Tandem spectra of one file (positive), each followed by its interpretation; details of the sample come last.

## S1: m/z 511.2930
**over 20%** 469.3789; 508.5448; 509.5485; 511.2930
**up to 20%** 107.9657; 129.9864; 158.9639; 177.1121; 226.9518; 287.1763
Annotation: The ion is C29H45NaO4P+. This ion alone may not settle the call. Much of the strong signal is not assigned to this ion. Eluted at 866 s.

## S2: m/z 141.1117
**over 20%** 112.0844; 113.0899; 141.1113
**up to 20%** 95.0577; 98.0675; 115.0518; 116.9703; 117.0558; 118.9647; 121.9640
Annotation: [M+H]+ of C6H12N4; a weak lead is Methenamine, C1N2CN3CN1CN(C2)C3 or something close to it. Eluted at 825 s.
Peak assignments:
95.0577 C5H7N2+
112.0844 C5H10N3+
141.1113 precursor
Possible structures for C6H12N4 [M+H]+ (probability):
0.43 Methenamine, C1N2CN3CN1CN(C2)C3
0.08 1,3,5-triazatricyclo[3.3.1.03,7]nonan-7-amine, NC12CN3CN(CN1C3)C2
0.04 1,3,5,7-tetrazatricyclo[5.1.1.13,5]decane, C1N2CN1CN1CN(C1)C2
0.45 something else

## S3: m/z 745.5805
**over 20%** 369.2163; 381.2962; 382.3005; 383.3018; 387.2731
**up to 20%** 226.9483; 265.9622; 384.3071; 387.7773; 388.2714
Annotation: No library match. Candidate ion formulas, none certain: C41H82N2O7P+ (74% of fragment height). Eluted at 822 s.

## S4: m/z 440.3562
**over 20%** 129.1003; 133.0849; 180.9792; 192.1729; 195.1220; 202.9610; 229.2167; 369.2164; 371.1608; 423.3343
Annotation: Ion formula probably C22H50NO7+. Eluted at 617 s.

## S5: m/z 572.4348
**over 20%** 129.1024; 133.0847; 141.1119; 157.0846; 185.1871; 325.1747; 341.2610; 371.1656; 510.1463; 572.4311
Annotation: Ion formula probably C28H62NO10+. A better scan would help confirm this. Much of the strong signal is not assigned to this ion. Eluted at 618 s.

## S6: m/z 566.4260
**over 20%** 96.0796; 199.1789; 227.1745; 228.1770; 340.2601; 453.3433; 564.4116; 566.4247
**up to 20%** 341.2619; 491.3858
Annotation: Ion C30H56N5O5+, likely [M+H]+ of C30H55N5O5; structure open. Class: Carboxylic acids and derivatives. A better scan would help confirm this. Eluted at 620 s.
Peak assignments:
96.0796 C6H10N+
199.1789 C11H23N2O+
227.1745 C12H23N2O2+
340.2601 C18H34N3O3+
491.3858 C28H51N4O3+
566.4247 precursor

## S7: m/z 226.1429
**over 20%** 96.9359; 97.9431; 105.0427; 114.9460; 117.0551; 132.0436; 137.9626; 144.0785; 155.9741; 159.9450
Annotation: Ion formula probably C12H20NO3+. Much of the strong signal is not assigned to this ion. Eluted at 793 s.

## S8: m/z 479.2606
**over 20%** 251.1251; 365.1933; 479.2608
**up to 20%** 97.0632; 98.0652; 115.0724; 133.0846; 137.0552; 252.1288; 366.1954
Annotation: Ion formula probably C24H40NaO8+. This ion alone may not settle the call. Eluted at 729 s.
Peak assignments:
115.0724 C6H11O2+
133.0846 C6H13O3+
137.0552 C6H10NaO2+
479.2608 precursor

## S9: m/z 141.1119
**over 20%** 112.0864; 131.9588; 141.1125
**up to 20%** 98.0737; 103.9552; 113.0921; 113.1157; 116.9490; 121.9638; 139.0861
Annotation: Ion C6H13N4+, likely [M+H]+ of C6H12N4; structure open. Eluted at 849 s.
Peak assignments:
112.0864 C5H10N3+
141.1125 precursor
Possible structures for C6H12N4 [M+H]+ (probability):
0.31 Methenamine, C1N2CN3CN1CN(C2)C3
0.12 1,3,5,7-tetrazatricyclo[5.1.1.13,5]decane, C1N2CN1CN1CN(C1)C2
0.04 1,3,5-triazatricyclo[3.3.1.03,7]nonan-7-amine, NC12CN3CN(CN1C3)C2
0.53 something else

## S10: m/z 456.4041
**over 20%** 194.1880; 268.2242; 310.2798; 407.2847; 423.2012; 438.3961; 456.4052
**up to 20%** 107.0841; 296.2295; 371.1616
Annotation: Ion formula probably C27H54NO4+. Eluted at 629 s.

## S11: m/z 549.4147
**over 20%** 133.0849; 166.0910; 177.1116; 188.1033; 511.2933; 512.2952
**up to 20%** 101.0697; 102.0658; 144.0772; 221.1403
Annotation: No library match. No formula scored well. By mass alone: 101.0697 C4H9N2O+. Eluted at 865 s.

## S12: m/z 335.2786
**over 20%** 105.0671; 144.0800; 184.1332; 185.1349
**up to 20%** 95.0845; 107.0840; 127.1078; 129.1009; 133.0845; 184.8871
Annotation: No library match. No formula scored well. Eluted at 613 s.

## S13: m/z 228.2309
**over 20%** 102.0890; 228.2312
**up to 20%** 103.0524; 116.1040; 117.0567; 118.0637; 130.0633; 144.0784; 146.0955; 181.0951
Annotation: Ion formula probably C14H30NO+. A better scan would help confirm this. Eluted at 652 s.

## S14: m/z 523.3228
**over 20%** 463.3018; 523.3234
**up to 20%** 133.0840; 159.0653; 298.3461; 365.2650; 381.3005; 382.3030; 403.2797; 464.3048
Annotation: [M+Na]+ of C27H48O8; a weak lead is 2,3-diacetyloxypropyl 12-acetyloxyoctadecanoate, CCCCCCC(CCCCCCCCCCC(=O)OCC(COC(C)=O)OC(C)=O)OC(C)=O or something close to it. Eluted at 806 s.
Peak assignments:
159.0653 C7H11O4+
381.3005 C23H41O4+
523.3234 precursor
Possible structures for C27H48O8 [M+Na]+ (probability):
0.37 2,3-diacetyloxypropyl 12-acetyloxyoctadecanoate, CCCCCCC(CCCCCCCCCCC(=O)OCC(COC(C)=O)OC(C)=O)OC(C)=O
0.07 1,3-diacetyloxypropan-2-yl 12-acetyloxyoctadecanoate, CCCCCCC(CCCCCCCCCCC(=O)OC(COC(C)=O)COC(C)=O)OC(C)=O
0.06 CCCCCCCC(CCCCCCCCCC(=O)OCC(COC(C)=O)OC(C)=O)OC(C)=O
0.03 2,3-diacetyloxypropyl 3-acetyloxyoctadecanoate, CCCCCCCCCCCCCCCC(CC(=O)OCC(COC(C)=O)OC(C)=O)OC(C)=O
0.47 something else

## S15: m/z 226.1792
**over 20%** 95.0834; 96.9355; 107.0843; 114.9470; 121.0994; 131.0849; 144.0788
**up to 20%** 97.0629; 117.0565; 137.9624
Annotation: Ion formula probably C13H24NO2+. Eluted at 774 s.
Peak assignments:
95.0834 C7H11+
97.0629 C6H9O+
107.0843 C8H11+
121.0994 C9H13+
131.0849 C10H11+

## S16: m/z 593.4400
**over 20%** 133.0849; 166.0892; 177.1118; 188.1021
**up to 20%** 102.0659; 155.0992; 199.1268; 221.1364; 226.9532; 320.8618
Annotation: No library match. No formula scored well. Eluted at 863 s.

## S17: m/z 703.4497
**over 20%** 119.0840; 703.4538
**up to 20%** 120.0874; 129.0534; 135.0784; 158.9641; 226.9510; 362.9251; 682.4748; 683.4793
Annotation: Ion formula probably C42H64NaO7+. This ion alone may not settle the call. Eluted at 830 s.
Peak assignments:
119.0840 C9H11+
129.0534 C6H9O3+
703.4538 precursor

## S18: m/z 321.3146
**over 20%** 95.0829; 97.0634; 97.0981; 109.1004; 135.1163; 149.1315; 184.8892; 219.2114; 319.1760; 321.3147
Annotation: The ion is C22H41O+. Eluted at 858 s.

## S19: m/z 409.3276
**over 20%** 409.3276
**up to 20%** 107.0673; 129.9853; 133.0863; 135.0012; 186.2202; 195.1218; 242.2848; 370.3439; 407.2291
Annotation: Ion formula probably C23H46NaO4+. This ion alone may not settle the call. Eluted at 869 s.

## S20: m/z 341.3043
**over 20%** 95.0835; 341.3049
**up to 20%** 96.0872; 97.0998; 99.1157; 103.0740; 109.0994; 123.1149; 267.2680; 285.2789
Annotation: Likely the lipid MG 18:0 (C21H42O4, [M+H-H2O]+). Eluted at 820 s.
Peak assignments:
95.0835 C7H11+
97.0998 C7H13+
99.1157 C7H15+
103.0740 C5H11O2+
109.0994 C8H13+
123.1149 C9H15+
267.2680 C18H35O+
285.2789 C18H37O2+
341.3049 precursor

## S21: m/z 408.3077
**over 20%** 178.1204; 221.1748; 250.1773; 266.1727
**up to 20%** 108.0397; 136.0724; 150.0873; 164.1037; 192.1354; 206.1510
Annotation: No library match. Candidate ion formulas, none certain: C24H42NO4+ (93% of fragment height). The first would be C24H41NO4 as [M+H]+. Under C24H42NO4+: main product ions: 266.1727 C15H24NO3+, 250.1773 C15H24NO2+, 206.1510 C13H20NO+, 192.1354 C12H18NO+, 178.1204 C11H16NO+, 164.1037 C10H14NO+. Eluted at 771 s.

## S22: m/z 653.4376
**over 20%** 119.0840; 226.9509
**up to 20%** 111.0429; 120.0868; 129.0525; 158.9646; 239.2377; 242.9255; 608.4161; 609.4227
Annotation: Ion formula probably C40H61O7+. This ion alone may not settle the call. Eluted at 898 s.
Peak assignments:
111.0429 C6H7O2+
119.0840 C9H11+
129.0525 C6H9O3+

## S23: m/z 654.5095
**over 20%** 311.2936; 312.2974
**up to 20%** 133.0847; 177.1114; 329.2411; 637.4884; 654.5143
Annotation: [M+NH4]+ of C34H68O10; probably CCCCCCCCCCCCCCCCCC(=O)OCCOCCOCCOCCOCCOCCOCCOCCO or a near isomer. Class: Fatty Acyls. Eluted at 846 s.
Peak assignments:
311.2936 C20H39O2+
654.5143 precursor
Possible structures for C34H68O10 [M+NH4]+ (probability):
0.73 CCCCCCCCCCCCCCCCCC(=O)OCCOCCOCCOCCOCCOCCOCCOCCO
0.27 something else

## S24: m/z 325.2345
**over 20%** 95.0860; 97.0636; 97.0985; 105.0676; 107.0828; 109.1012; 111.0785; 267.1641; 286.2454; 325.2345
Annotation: Ion formula probably C17H34NaO4+. This ion alone may not settle the call. Eluted at 681 s.

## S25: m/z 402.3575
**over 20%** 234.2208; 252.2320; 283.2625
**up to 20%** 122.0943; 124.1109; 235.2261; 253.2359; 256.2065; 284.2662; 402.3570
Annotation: The ion is C23H48NO4+. A better scan would help confirm this. Eluted at 673 s.

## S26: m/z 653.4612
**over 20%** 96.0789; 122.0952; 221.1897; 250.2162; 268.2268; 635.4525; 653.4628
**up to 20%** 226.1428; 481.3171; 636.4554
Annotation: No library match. Candidate ion formulas, none certain: C38H61N4O5+ (95% of fragment height). Neutral losses: H2O to 635.4525. Eluted at 584 s.

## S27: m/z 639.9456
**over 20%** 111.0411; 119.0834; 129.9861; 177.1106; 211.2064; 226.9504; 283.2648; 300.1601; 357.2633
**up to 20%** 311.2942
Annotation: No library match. No formula scored well. Eluted at 862 s.

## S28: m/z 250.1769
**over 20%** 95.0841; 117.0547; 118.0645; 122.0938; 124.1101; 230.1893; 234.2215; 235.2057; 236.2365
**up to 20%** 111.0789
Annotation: Ion formula probably C13H25NNaO2+. This ion alone may not settle the call. Eluted at 781 s.

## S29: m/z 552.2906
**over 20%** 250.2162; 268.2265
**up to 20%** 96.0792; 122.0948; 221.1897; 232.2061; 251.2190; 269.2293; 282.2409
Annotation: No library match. Candidate ion formulas, none certain: C30H43NNaO7+ (97% of fragment height). Eluted at 608 s.

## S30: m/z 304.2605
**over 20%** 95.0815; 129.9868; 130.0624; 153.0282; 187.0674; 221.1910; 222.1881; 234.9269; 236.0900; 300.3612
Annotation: Ion formula probably C18H35NNaO+. This ion alone may not settle the call. Much of the strong signal is not assigned to this ion. Eluted at 748 s.

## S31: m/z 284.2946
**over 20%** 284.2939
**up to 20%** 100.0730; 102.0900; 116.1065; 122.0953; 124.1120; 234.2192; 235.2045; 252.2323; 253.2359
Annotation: The ion is C18H38NO+. A better scan would help confirm this. Eluted at 795 s.

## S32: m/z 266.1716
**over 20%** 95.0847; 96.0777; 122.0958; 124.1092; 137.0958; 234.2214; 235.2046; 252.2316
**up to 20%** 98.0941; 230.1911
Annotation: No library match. No formula scored well. By mass alone: 122.0958 C8H12N+, 98.0941 C6H12N+. Eluted at 775 s.

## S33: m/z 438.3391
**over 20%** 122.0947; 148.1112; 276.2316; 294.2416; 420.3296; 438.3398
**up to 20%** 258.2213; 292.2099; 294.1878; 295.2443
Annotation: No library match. Candidate ion formulas, none certain: C26H48NO2S+ (93% of fragment height). The first would be C26H47NO2S as [M+H]+. Under C26H48NO2S+: main product ions: 420.3296 C26H46NOS+, 294.2416 C18H32NO2+, 294.1878 C17H28NOS+, 292.2099 C18H30NS+, 148.1112 C10H14N+, 122.0947 C8H12N+. Neutral losses: H2O to 420.3296. Eluted at 662 s.

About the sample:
Species: Xenorhabdus
Acquired on: impact
Preparation in this study: Bacterial culture extracts analysed by UPLC-HRMS on a Bruker impact QTOF instrument.
Data set: Xenorhabdus Photorhabdus GoetheUni
